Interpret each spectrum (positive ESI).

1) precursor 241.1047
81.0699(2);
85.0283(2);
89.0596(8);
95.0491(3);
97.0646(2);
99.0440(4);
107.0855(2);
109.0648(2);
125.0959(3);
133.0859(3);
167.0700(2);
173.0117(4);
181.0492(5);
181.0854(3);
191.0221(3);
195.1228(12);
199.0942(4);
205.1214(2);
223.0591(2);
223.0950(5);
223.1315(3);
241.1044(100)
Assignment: Losses from the precursor: H2O to 223.0950, C2H2O to 199.0942. By mass alone: 133.0859 C6H13O3+, 99.0440 C5H7O2+, 97.0646 C6H9O+, 89.0596 C4H9O2+, 85.0283 C4H5O2+, 81.0699 C6H9+. Possible markers: 133.0859 (polyethylene glycol unit), 89.0596 (polyethylene glycol unit). Formula: undetermined. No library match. RT 0.5 min.

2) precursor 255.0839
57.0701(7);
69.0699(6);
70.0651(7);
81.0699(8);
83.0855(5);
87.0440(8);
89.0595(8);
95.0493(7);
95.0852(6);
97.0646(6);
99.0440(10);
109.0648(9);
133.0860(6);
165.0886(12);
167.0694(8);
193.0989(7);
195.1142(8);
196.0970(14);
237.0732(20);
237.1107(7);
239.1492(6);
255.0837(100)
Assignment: Losses from the precursor: H2O to 237.0732. By mass alone: 109.0648 C7H9O+, 99.0440 C5H7O2+, 95.0493 C6H7O+, 89.0595 C4H9O2+, 87.0440 C4H7O2+, 81.0699 C6H9+, 70.0651 C4H8N+, 57.0701 C4H9+. Possible markers: 89.0595 (polyethylene glycol unit), 70.0651 (proline immonium). Formula: undetermined. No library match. RT 0.5 min.

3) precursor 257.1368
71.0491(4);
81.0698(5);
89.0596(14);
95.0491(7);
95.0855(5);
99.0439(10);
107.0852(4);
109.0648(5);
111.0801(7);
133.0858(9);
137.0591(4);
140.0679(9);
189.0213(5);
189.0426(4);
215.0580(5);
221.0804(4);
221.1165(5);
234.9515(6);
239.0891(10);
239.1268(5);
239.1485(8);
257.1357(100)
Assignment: Losses from the precursor: H2O to 239.1268, 2 H2O to 221.1165, C6H10O4 to 111.0801. By mass alone: 133.0858 C6H13O3+, 111.0801 C7H11O+, 109.0648 C7H9O+, 99.0439 C5H7O2+, 95.0855 C7H11+, 95.0491 C6H7O+, 89.0596 C4H9O2+, 81.0698 C6H9+. Possible markers: 133.0858 (polyethylene glycol unit), 89.0596 (polyethylene glycol unit). Formula: undetermined. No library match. RT 0.6 min.

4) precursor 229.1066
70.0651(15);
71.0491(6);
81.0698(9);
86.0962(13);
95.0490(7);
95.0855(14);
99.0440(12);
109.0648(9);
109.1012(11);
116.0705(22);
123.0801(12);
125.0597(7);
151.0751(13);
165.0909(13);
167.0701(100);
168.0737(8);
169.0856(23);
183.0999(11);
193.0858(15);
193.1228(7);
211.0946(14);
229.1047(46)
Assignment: Losses from the precursor: 2 H2O to 193.0858, C2H4O2 to 169.0856, CH2O2 + H2O to 165.0909. By mass alone: 125.0597 C7H9O2+, 109.1012 C8H13+, 109.0648 C7H9O+, 99.0440 C5H7O2+, 95.0855 C7H11+, 86.0962 C5H12N+, 81.0698 C6H9+, 70.0651 C4H8N+. Possible markers: 70.0651 (proline immonium). Formula: undetermined. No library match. RT 0.7 min.

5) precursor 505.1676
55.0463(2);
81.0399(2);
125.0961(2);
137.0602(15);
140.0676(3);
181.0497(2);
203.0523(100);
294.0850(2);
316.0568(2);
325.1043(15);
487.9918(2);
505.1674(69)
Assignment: Losses from the precursor: C6H12O6 to 325.1043. Tentatively Hovetrichoside A, COc1cc(C(CO)C(OC2OC(CO)C(O)C(O)C2O)c2ccc(O)c(OC)c2)ccc1O or a related isomer (C23H30O11, [M+Na]+). Estimated probability 0.60. RT 0.7 min.
Chance of each structure for C23H30O11 [M+Na]+: Hovetrichoside A, COc1cc(C(CO)C(OC2OC(CO)C(O)C(O)C2O)c2ccc(O)c(OC)c2)ccc1O, p=60%; other, p=40%

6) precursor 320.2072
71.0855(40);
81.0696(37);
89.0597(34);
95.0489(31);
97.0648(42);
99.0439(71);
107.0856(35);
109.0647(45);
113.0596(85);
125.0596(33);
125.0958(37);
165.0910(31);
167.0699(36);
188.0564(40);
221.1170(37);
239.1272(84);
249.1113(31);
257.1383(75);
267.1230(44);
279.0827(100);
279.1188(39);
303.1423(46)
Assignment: By mass alone: 113.0596 C6H9O2+, 109.0647 C7H9O+, 107.0856 C8H11+, 99.0439 C5H7O2+, 97.0648 C6H9O+, 89.0597 C4H9O2+, 81.0696 C6H9+, 71.0855 C5H11+. Possible markers: 89.0597 (polyethylene glycol unit). Formula: undetermined. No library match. RT 0.7 min.

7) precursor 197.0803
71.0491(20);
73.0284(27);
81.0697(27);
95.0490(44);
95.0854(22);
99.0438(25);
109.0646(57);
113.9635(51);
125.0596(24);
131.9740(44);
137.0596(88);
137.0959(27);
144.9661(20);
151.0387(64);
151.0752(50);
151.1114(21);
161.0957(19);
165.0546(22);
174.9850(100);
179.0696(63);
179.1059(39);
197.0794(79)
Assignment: Losses from the precursor: H2O to 179.0696, CH2O2 to 151.0752, C2H6O to 151.0387, C2H4O2 to 137.0596. C10H13O4+; most likely C10H12O4 as [M+H]+. No structure assigned. Estimated probability 0.74. RT 0.7 min.

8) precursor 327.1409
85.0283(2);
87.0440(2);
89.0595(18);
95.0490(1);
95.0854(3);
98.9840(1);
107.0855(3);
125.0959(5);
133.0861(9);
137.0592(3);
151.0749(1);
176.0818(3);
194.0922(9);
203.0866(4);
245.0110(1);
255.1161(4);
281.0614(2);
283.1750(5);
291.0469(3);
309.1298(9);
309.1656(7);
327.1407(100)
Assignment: Losses from the precursor: H2O to 309.1298. Ion formula probably C14H24NaO7+. This spectrum alone may not be enough to confirm it. Estimated probability 0.64. RT 0.7 min.

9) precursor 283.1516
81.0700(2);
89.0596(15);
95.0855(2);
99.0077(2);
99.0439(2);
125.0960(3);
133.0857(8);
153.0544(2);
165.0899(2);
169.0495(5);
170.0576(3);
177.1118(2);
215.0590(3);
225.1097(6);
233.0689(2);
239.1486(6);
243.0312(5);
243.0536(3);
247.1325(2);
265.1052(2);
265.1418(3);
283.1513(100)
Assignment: Losses from the precursor: H2O to 265.1418. Ion formula probably C13H24NaO5+. Estimated probability 0.59. RT 0.9 min.

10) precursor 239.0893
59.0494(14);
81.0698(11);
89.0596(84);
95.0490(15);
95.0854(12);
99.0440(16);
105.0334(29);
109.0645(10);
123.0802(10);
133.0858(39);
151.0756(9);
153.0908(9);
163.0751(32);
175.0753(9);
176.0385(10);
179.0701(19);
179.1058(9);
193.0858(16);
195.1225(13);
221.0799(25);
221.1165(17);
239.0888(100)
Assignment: Losses from the precursor: H2O to 221.0799. C10H16NaO5+; most likely C10H16O5 as [M+Na]+. No structure assigned. This scan alone may not settle the call. Estimated probability 0.77. RT 1.0 min.

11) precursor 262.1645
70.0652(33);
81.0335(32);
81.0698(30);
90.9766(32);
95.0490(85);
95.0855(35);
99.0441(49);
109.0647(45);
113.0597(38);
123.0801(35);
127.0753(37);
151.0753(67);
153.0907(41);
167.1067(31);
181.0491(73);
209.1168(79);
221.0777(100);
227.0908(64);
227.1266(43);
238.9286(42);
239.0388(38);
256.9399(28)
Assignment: Losses from the precursor: H2O + NH3 to 227.1266. Ion formula C12H24NO5+; adduct and structure open. This scan alone may not settle the call. Estimated probability 0.96. RT 1.1 min.

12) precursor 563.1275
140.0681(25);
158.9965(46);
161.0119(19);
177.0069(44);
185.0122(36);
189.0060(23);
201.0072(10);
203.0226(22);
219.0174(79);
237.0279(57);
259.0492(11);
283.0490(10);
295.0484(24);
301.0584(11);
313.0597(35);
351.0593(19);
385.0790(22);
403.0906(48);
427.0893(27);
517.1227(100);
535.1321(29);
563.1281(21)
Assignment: Losses from the precursor: CO to 535.1321, CH2O2 to 517.1227. Formula: undetermined. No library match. RT 1.2 min.

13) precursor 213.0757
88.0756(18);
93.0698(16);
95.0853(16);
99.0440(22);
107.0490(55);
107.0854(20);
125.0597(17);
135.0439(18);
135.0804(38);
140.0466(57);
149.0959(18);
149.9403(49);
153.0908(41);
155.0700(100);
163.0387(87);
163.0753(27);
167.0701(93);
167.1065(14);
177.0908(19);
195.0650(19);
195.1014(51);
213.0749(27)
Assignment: Losses from the precursor: H2O to 195.0650, CH2O2 to 167.0701. [M+H]+ of C10H12O5; best candidate, uncertain: Danielone, COc1cc(C(=O)CO)cc(OC)c1O. Estimated probability 0.65. RT 1.8 min.
Chance of each structure for C10H12O5 [M+H]+: Danielone, COc1cc(C(=O)CO)cc(OC)c1O, p=65%; other, p=35%

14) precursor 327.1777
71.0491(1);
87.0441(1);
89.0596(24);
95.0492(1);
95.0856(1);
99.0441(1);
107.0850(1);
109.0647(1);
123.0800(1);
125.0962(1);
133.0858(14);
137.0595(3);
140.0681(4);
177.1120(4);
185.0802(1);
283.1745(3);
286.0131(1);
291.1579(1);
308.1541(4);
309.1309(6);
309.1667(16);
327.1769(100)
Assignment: Losses from the precursor: H2O to 309.1667. By mass alone: 133.0858 C6H13O3+, 107.0850 C8H11+, 99.0441 C5H7O2+, 95.0856 C7H11+, 89.0596 C4H9O2+, 87.0441 C4H7O2+, 71.0491 C4H7O+. Possible markers: 133.0858 (polyethylene glycol unit), 89.0596 (polyethylene glycol unit). Formula candidates: C15H28NaO6+, score 0.60. The first would be C15H28O6 as [M+Na]+. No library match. RT 2.1 min.

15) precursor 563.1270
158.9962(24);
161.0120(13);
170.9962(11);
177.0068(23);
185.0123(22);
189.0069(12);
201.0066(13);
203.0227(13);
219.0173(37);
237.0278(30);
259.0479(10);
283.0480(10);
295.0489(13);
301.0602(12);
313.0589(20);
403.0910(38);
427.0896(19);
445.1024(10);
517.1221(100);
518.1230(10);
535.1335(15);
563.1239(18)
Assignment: Losses from the precursor: CO to 535.1335, CH2O2 to 517.1221. Formula: undetermined. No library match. RT 2.2 min.

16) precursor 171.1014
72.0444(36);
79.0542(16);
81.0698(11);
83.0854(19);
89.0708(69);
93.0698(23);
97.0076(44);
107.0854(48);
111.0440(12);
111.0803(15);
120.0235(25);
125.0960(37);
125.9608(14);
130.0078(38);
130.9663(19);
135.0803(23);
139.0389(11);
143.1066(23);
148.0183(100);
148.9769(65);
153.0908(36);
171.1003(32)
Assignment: Losses from the precursor: H2O to 153.0908, CO to 143.1066, 2 H2O to 135.0803, CH2O2 + H2O to 107.0854. C9H15O3+; most likely C9H14O3 as [M+H]+. No structure assigned. RT 2.2 min.

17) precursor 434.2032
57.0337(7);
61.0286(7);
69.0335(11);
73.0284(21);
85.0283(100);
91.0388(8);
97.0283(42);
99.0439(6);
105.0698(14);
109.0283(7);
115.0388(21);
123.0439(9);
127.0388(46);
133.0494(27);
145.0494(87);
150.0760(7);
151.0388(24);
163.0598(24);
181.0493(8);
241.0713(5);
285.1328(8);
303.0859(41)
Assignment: Tentatively OCC1OC(OC2C(O)COC(OCCc3ccccc3)C2O)C(O)C(O)C1O or a related isomer (C19H28O10, [M+NH4]+). Estimated probability 0.51. RT 2.8 min.

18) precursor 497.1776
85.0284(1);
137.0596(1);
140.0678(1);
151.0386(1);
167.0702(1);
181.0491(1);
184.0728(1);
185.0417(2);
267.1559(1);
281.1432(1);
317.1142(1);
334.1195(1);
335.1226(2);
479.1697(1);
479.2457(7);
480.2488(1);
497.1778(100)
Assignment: C25H30NaO9+; most likely C25H30O9 as [M+Na]+. No structure assigned. RT 2.9 min.

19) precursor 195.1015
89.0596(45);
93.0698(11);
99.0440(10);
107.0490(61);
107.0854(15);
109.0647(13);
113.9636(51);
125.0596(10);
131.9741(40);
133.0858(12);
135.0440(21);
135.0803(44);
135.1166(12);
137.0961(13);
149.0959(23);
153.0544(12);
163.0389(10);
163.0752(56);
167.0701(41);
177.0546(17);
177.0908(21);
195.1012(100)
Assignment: Losses from the precursor: C2H4 to 167.0701, CH4O to 163.0752, CH2O2 to 149.0959, C2H4O2 to 135.0803. C11H15O3+; most likely C11H14O3 as [M+H]+. No structure assigned. Estimated probability 0.81. RT 3.1 min.

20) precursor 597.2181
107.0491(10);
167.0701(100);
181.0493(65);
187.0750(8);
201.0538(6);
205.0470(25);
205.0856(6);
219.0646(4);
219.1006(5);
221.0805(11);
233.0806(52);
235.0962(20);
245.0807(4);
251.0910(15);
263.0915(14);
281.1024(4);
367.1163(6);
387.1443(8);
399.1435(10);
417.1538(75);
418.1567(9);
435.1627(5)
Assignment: Losses from the precursor: C6H12O6 to 417.1538. Tentatively COc1cc(C(=O)C2COC(c3cc(OC)c(OC4OC(CO)C(O)C(O)C4O)c(OC)c3)C2CO)cc(OC)c1O or a related isomer (C28H36O14, [M+H]+). Estimated probability 0.51. RT 3.4 min.

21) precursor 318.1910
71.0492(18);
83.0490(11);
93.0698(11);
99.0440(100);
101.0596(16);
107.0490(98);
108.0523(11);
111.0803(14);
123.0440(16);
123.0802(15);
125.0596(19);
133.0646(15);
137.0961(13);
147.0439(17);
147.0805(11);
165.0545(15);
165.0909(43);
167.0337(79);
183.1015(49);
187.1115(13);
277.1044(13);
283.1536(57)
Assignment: Losses from the precursor: H2O + NH3 to 283.1536. C15H28NO6+; most likely C15H24O6 as [M+NH4]+. No structure assigned. Estimated probability 0.75. RT 3.5 min.

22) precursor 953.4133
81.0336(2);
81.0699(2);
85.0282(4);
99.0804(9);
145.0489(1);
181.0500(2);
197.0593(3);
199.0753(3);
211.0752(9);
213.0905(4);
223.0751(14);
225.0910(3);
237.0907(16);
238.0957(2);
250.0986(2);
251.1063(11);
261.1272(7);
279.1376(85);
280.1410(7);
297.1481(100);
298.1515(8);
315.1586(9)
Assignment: Ion formula probably C50H65O18+. Estimated probability 0.88. RT 3.7 min.
Chance of each structure for C25H32O9 [2M+H]+: OCC1OC(OC2CCc3ccc(O)c(c3)-c3cc(ccc3O)CCC(O)C2)C(O)C(O)C1O, p=24%; other, p=76%

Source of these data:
Mass spectrometer: Q Exactive
Method: C18 positive ESI Q Exactive Plus
Run type: blank
Project: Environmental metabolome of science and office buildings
Tags: built environment
